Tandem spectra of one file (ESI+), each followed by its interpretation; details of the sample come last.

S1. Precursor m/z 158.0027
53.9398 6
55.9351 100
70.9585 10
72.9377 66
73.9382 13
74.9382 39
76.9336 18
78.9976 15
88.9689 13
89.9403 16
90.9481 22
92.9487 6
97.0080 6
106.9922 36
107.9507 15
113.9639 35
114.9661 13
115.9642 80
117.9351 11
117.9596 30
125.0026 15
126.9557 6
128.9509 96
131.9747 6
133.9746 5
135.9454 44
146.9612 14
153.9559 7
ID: Reads as inorganic or metal-containing ion. Estimated probability 0.80. It comes off at 380 s.

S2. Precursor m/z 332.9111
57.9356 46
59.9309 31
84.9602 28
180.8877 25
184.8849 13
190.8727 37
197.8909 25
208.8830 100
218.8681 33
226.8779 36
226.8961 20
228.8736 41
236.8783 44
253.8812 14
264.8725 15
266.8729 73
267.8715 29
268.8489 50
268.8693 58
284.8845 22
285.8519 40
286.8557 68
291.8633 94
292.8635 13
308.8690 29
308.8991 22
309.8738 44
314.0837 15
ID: Reads as inorganic or metal-containing ion. Estimated probability 0.80. It comes off at 375 s.

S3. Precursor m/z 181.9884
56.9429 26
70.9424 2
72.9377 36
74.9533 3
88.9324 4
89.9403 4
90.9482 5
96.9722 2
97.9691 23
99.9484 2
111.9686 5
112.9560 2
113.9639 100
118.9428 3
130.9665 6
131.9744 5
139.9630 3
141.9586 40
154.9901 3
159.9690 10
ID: Reads as inorganic or metal-containing ion. Estimated probability 0.80. It comes off at 373 s.

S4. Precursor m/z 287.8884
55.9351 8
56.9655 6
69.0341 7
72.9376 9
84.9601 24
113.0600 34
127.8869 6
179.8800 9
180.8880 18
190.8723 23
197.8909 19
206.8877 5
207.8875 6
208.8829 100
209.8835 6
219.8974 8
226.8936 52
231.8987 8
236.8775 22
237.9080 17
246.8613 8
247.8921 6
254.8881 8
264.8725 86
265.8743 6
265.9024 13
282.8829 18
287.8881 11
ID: Reads as inorganic or metal-containing ion. Estimated probability 0.80. It comes off at 379 s.

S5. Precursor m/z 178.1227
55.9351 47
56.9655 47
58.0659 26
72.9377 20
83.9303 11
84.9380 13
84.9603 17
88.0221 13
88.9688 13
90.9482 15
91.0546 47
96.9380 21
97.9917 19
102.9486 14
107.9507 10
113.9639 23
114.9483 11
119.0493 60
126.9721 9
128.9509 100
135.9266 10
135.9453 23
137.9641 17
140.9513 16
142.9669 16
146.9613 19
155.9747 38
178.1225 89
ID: Ion formula C11H16NO+; adduct and structure open. This scan alone may not settle the call. Much of the strong signal is not assigned to this ion. It comes off at 375 s.

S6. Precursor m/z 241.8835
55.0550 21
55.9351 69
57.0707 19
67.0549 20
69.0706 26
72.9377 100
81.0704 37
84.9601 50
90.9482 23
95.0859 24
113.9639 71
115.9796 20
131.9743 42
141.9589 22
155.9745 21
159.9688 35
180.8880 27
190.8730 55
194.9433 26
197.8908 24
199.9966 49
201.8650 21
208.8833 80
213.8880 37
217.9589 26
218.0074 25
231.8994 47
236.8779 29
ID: Reads as inorganic or metal-containing ion. Estimated probability 0.80. It comes off at 380 s.

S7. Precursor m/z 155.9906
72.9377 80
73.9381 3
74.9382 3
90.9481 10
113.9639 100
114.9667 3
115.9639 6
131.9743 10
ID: Reads as inorganic or metal-containing ion. Estimated probability 0.80. It comes off at 376 s.

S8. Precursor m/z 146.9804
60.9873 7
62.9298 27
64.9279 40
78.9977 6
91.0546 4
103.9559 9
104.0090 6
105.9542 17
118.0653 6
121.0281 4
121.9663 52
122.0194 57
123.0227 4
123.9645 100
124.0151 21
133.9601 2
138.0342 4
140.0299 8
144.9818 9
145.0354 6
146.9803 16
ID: Reads as inorganic or metal-containing ion. This scan alone may not settle the call. Estimated probability 0.78. It comes off at 370 s.

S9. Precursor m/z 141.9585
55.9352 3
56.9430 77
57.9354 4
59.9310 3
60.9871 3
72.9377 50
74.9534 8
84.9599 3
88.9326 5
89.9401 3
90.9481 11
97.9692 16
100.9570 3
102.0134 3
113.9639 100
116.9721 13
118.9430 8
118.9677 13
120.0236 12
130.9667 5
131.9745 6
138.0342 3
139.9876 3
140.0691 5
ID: Reads as inorganic or metal-containing ion. Estimated probability 0.80. It comes off at 375 s.

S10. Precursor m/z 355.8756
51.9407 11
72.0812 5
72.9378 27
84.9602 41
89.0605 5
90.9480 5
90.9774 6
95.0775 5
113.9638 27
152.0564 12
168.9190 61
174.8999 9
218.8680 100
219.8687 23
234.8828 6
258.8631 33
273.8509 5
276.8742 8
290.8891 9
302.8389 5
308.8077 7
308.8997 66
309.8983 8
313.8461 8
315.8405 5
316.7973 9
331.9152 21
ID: Reads as inorganic or metal-containing ion. Estimated probability 0.80. It comes off at 373 s.

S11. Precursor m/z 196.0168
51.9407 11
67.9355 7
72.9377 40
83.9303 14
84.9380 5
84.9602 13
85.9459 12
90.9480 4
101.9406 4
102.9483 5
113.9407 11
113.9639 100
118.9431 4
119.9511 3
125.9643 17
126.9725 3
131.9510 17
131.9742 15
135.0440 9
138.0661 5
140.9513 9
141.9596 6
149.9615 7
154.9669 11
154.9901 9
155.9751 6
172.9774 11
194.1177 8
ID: Reads as inorganic or metal-containing ion. Estimated probability 0.80. It comes off at 368 s.

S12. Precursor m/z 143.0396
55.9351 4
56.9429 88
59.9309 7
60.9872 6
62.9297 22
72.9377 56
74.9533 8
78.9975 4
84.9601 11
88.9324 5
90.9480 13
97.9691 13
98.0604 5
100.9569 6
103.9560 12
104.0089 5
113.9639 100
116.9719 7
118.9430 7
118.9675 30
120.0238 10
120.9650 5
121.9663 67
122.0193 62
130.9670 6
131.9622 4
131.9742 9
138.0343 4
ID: Reads as inorganic or metal-containing ion. Estimated probability 0.80. It comes off at 368 s.

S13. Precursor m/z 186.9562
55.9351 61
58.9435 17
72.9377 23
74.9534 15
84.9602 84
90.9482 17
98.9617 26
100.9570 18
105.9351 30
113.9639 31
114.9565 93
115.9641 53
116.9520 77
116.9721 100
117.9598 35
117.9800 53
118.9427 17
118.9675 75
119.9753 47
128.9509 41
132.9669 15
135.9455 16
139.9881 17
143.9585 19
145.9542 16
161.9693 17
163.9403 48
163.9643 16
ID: Reads as inorganic or metal-containing ion. Estimated probability 0.80. It comes off at 374 s.

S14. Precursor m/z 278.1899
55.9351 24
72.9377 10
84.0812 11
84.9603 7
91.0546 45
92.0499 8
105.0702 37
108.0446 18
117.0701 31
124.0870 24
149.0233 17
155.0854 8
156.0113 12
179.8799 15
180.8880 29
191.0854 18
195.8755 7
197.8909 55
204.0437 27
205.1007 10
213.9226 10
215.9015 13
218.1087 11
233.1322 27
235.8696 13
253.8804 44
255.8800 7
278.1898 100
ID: Ion formula C20H24N+; adduct and structure open. It comes off at 374 s.

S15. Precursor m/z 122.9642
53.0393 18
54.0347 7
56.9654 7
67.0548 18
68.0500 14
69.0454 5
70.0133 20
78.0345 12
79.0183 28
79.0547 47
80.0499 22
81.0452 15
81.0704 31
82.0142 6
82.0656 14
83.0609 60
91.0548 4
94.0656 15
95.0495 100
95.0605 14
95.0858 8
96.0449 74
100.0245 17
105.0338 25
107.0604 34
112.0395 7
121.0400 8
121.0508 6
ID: No annotation. It comes off at 369 s.

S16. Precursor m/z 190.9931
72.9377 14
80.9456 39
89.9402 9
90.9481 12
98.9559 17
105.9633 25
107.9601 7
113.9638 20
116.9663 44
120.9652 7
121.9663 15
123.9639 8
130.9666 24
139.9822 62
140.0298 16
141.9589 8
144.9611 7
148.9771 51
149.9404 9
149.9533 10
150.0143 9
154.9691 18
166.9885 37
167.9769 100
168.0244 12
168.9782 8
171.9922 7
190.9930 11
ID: Reads as inorganic or metal-containing ion. Estimated probability 0.80. It comes off at 375 s.

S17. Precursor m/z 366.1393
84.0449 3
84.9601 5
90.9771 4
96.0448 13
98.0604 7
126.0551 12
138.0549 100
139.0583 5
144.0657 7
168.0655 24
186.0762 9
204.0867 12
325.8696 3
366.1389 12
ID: [M+H-H2O]+ of C14H25NO11; a weak lead is Gal.beta.1-4GlcNAc, CC(=O)NC1C(O)OC(CO)C(OC2OC(CO)C(O)C(O)C2O)C1O or something close to it. Estimated probability 0.52. It comes off at 371 s.
Peaks: m/z 96.0448 C5H6NO+ | m/z 98.0604 C5H8NO+ | m/z 126.0551 C6H8NO2+ | m/z 138.0549 C7H8NO2+ | m/z 144.0657 C6H10NO3+ | m/z 168.0655 C8H10NO3+ | m/z 186.0762 C8H12NO4+ | m/z 204.0867 C8H14NO5+ | m/z 366.1389 precursor
Possible structures for C14H25NO11 [M+H-H2O]+ (probability): Gal.beta.1-4GlcNAc, CC(=O)NC1C(O)OC(CO)C(OC2OC(CO)C(O)C(O)C2O)C1O 52% | Glycan Lacto-N-biose, CC(=O)NC1C(O)OC(CO)C(O)C1OC1OC(CO)C(O)C(O)C1O 6% | other 42%

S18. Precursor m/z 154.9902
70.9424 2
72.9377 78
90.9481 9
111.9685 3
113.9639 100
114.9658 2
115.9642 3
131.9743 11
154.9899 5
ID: Reads as inorganic or metal-containing ion. Estimated probability 0.80. It comes off at 373 s.

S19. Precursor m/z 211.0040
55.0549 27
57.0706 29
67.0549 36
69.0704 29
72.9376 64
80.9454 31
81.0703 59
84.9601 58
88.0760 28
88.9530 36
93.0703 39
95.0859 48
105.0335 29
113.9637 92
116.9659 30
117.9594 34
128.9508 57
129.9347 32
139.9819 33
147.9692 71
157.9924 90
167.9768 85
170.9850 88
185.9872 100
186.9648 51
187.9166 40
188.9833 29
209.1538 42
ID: Reads as inorganic or metal-containing ion. This scan alone may not settle the call. Estimated probability 0.78. It comes off at 378 s.

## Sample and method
Organism: Mus musculus
Instrument: Q Exactive
Preparation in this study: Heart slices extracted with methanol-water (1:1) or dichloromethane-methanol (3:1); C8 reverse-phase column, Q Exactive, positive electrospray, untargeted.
Run type: standard
Method: C8 column, positive mode, Q Exactive
Data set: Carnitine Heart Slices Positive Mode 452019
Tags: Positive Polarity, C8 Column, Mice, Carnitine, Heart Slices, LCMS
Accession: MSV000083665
